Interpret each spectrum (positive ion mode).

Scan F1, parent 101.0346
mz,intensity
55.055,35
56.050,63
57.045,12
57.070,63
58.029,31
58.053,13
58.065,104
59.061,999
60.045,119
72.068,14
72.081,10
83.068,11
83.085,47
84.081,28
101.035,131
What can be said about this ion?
C3H5N2O2+; most likely C3H4N2O2 as [M+H]+. No structure assigned. Some main peaks are unassigned, so the spectrum may be mixed. RT 673 s.

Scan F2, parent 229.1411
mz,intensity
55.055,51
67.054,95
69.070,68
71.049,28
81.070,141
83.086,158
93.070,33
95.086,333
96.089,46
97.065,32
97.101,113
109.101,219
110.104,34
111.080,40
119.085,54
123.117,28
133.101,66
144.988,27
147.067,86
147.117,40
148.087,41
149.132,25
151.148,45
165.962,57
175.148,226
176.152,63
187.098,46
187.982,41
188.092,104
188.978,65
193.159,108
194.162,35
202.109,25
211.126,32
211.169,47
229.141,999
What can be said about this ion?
By mass alone: 148.087 C8H10N3+. RT 669 s.

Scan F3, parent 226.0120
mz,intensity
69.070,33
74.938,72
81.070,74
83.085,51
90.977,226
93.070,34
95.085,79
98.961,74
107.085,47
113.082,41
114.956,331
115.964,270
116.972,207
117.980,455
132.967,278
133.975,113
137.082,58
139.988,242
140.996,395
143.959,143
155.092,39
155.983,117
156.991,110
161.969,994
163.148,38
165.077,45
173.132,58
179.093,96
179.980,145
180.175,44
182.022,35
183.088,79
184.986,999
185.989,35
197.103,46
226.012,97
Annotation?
Reads as inorganic or metal-containing ion. Estimated probability 0.80. RT 672 s.

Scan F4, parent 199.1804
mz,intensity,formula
55.054,38,
57.070,34,
66.034,148,C4H4N+
69.070,85,C5H9+
71.049,30,
72.044,42,C3H6NO+
74.096,999,C4H12N+
81.070,41,C6H9+
83.086,77,C6H11+
85.076,69,C4H9N2+
90.977,36,
91.054,403,C7H7+
92.058,58,
95.085,42,C7H11+
97.065,29,
97.101,29,
100.076,333,C5H10NO+
102.091,51,C5H12NO+
109.040,82,
110.071,38,
117.102,26,
118.040,333,
121.101,32,
132.056,38,
133.063,34,
136.050,305,
153.113,102,
158.154,920,C9H20NO+
159.066,402,
159.157,42,
160.074,237,
163.148,29,
173.081,43,
177.077,34,
181.122,26,
199.181,644,precursor
What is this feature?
Ion formula probably C11H23N2O+. This ion alone may not settle the call. Estimated probability 0.84. RT 663 s.

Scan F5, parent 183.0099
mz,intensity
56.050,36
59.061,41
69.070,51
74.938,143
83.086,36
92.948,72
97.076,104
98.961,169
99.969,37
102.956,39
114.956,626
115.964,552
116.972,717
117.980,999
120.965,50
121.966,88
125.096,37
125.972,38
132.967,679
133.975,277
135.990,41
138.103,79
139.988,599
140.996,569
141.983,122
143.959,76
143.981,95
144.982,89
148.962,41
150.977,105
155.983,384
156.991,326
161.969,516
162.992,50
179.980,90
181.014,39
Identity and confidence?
Reads as inorganic or metal-containing ion. Estimated probability 0.80. RT 668 s.

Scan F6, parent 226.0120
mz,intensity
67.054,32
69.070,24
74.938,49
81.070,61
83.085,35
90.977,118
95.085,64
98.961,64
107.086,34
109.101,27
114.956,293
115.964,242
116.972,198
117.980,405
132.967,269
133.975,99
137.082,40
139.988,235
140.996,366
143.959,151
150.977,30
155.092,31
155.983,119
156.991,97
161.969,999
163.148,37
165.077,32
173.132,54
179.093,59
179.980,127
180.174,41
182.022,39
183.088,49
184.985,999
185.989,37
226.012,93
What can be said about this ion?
Reads as inorganic or metal-containing ion. Estimated probability 0.80. RT 661 s.

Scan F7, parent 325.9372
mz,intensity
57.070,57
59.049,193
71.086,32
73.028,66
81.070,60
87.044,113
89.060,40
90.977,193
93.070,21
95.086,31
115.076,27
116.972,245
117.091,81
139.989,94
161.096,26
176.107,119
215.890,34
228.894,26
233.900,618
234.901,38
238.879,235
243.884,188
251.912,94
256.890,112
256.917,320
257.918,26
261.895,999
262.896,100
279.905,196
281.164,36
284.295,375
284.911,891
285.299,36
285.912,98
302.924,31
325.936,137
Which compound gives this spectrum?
Reads as inorganic or metal-containing ion. Estimated probability 0.80. RT 669 s.

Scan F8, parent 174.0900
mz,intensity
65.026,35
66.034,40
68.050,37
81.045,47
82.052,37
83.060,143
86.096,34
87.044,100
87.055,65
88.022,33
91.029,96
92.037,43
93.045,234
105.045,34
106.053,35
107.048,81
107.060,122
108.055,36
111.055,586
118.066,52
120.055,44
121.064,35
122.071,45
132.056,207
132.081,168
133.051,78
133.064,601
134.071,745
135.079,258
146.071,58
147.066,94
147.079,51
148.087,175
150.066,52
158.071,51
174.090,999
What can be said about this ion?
Mass differences fit C2H2O to 132.081. By mass alone: 158.071 C9H8N3+, 147.066 C7H7N4+, 146.071 C8H8N3+, 134.071 C7H8N3+, 133.051 C6H5N4+, 132.081 C9H10N+, 132.056 C7H6N3+, 120.055 C6H6N3+, 107.060 C6H7N2+, 66.034 C4H4N+. RT 662 s.

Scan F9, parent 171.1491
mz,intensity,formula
55.054,14,
57.070,5,
69.070,5,
72.044,245,C3H6NO+
83.085,57,C6H11+
89.071,529,C3H9N2O+
90.074,10,
111.091,6,
113.107,6,
126.102,10,
130.159,73,
154.133,6,
171.149,999,precursor
What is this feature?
[M+H]+ of C9H18N2O; best candidate, uncertain: 3-Cyclohexyl-1,1-dimethylurea, CN(C)C(=O)NC1CCCCC1. Estimated probability 0.53. RT 665 s.
Structure candidates for C9H18N2O [M+H]+, most likely first: 3-Cyclohexyl-1,1-dimethylurea, CN(C)C(=O)NC1CCCCC1, p=0.53 | none of these, p=0.47

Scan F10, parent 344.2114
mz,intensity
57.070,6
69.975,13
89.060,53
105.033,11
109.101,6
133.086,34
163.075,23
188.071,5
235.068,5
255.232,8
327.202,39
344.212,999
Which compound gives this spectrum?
By mass alone: 133.086 C6H13O3+, 109.101 C8H13+, 89.060 C4H9O2+, 57.070 C4H9+. RT 661 s.

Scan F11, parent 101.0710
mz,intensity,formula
55.055,24,
56.050,72,C3H6N+
57.070,40,
58.029,28,
58.065,84,C3H8N+
59.061,999,C2H7N2+
60.045,115,C2H6NO+
60.064,16,
72.081,11,
83.085,30,
84.081,35,
101.071,101,precursor
Which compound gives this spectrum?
C4H9N2O+; most likely C4H8N2O as [M+H]+. No structure assigned. Estimated probability 0.80. RT 663 s.

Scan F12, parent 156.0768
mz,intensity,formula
55.055,36,
56.050,51,C3H6N+
58.065,79,C3H8N+
59.061,39,
69.045,360,C3H5N2+
69.070,58,C5H9+
70.065,89,C4H8N+
71.060,36,
72.081,67,C4H10N+
73.076,58,C3H9N2+
81.070,36,
83.060,39,
84.056,55,C3H6N3+
85.040,46,C3H5N2O+
85.076,53,C4H9N2+
86.060,35,
95.085,48,
97.065,85,
97.076,144,C5H9N2+
98.047,485,
98.096,92,
109.076,73,
110.071,999,C5H8N3+
111.092,111,
112.087,96,C5H10N3+
113.071,48,C5H9N2O+
113.107,56,
114.066,88,C4H8N3O+
114.091,624,
114.103,108,
115.050,75,C4H7N2O2+
115.095,92,
138.102,130,
139.074,487,C6H9N3O+•
139.122,50,
156.077,205,precursor
Annotation?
[M+H]+ of C6H9N3O2; best candidate, uncertain: histidine, NC(Cc1c[nH]cn1)C(=O)O. Estimated probability 0.57. RT 668 s.
Structure candidates for C6H9N3O2 [M+H]+, most likely first: histidine, NC(Cc1c[nH]cn1)C(=O)O, p=0.57 | none of these, p=0.43

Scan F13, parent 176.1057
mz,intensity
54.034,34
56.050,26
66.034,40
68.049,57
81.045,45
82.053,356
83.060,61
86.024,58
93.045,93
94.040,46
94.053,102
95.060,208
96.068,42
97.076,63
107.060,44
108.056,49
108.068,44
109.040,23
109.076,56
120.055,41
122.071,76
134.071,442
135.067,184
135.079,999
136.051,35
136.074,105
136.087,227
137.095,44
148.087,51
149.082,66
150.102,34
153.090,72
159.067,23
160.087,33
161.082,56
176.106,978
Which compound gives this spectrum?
By mass alone: 161.082 C8H9N4+, 149.082 C7H9N4+, 148.087 C8H10N3+, 136.087 C7H10N3+, 135.067 C6H7N4+, 134.071 C7H8N3+, 122.071 C6H8N3+, 109.076 C6H9N2+, 68.049 C4H6N+. RT 674 s.

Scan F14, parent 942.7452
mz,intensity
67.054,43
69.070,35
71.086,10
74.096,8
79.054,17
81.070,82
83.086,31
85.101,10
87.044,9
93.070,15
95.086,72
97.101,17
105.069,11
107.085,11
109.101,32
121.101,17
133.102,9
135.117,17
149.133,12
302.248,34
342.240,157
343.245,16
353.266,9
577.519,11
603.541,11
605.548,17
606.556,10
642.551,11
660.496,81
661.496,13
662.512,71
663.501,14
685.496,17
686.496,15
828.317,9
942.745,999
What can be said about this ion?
By mass alone: 149.133 C11H17+, 135.117 C10H15+, 133.102 C10H13+, 109.101 C8H13+, 107.085 C8H11+, 97.101 C7H13+, 95.086 C7H11+, 93.070 C7H9+, 87.044 C4H7O2+, 85.101 C6H13+, 83.086 C6H11+, 81.070 C6H9+, 79.054 C6H7+, 74.096 C4H12N+, 71.086 C5H11+, 69.070 C5H9+, 67.054 C5H7+. RT 662 s.

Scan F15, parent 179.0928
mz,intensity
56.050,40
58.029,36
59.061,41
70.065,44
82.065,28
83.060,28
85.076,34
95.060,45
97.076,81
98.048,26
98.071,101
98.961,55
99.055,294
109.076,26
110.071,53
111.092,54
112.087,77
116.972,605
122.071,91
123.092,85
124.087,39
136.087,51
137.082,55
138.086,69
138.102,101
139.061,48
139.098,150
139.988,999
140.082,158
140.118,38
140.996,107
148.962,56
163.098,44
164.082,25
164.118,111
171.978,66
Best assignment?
Ion formula C8H11N4O+; adduct and structure open. This scan alone may not settle the call. Some main peaks are unassigned, so the spectrum may be mixed. RT 669 s.

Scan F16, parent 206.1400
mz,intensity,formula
56.050,168,C3H6N+
58.065,191,C3H8N+
59.049,185,
59.061,117,C2H7N2+
73.065,662,
81.045,109,C4H5N2+
83.060,141,C4H7N2+
88.022,134,
95.060,166,C5H7N2+
97.076,165,C5H9N2+
98.071,133,C4H8N3+
109.076,185,C6H9N2+
110.071,137,C5H8N3+
111.092,118,C6H11N2+
112.087,253,C5H10N3+
115.964,239,
116.053,692,
122.071,251,C6H8N3+
123.091,157,C7H11N2+
124.087,380,C6H10N3+
136.087,144,C7H10N3+
137.082,408,C6H9N4+
138.103,131,C7H12N3+
148.087,353,C8H10N3+
161.082,136,C8H9N4+
163.098,297,C8H11N4+
164.093,332,C7H10N5+
164.118,210,C9H14N3+
165.054,165,
165.077,204,
165.113,679,C8H13N4+
166.098,142,
179.093,249,
189.113,327,C10H13N4+
191.143,229,
206.140,999,precursor
Identity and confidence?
Ion formula probably C10H16N5+. This scan alone may not settle the call. Estimated probability 0.86. RT 663 s.

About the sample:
Acquired on: Q Exactive
Run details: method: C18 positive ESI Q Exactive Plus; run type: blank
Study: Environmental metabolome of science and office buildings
